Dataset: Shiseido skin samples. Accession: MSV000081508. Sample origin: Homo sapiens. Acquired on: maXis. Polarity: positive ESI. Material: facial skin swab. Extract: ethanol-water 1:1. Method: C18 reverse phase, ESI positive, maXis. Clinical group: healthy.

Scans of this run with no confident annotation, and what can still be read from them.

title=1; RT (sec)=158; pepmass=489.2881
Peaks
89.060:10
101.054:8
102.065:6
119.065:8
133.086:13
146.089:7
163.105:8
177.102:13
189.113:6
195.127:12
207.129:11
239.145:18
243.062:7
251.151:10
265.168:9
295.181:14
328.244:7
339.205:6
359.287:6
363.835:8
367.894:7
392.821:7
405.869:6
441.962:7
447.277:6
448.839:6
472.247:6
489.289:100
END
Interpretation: Ion formula probably C21H45O12+. This scan alone may not settle the call.

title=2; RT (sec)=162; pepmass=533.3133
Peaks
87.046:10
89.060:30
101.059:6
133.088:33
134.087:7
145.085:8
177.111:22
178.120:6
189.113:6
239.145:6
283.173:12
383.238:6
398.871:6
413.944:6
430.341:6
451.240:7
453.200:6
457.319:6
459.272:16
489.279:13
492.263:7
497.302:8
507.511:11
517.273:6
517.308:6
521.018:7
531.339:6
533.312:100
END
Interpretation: Ion formula probably C23H49O13+. This scan alone may not settle the call.

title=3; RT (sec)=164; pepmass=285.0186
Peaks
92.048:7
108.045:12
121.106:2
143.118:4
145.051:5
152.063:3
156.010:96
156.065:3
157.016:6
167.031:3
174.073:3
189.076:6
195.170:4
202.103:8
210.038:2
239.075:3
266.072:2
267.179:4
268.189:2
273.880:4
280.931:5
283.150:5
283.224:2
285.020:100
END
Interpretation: Likely Sulfachloropyridazine, Nc1ccc(S(=O)(=O)Nc2ccc(Cl)nn2)cc1 (C10H9ClN4O2S, [M+H]+). Likely class: Benzene and substituted derivatives.
Candidates for C10H9ClN4O2S [M+H]+, with the chance of each: Sulfachloropyridazine, Nc1ccc(S(=O)(=O)Nc2ccc(Cl)nn2)cc1: 0.73; Sulfaclozine, Nc1ccc(S(=O)(=O)Nc2cncc(Cl)n2)cc1: 0.09; not listed: 0.18
Peak formulas, by exact mass: m/z 285.020 C10H10ClN4O2S+ precursor; m/z 189.076 C9H9N4O+; m/z 145.051 C7H5N4+; m/z 108.045 C6H6NO+; m/z 92.048 C6H6N+
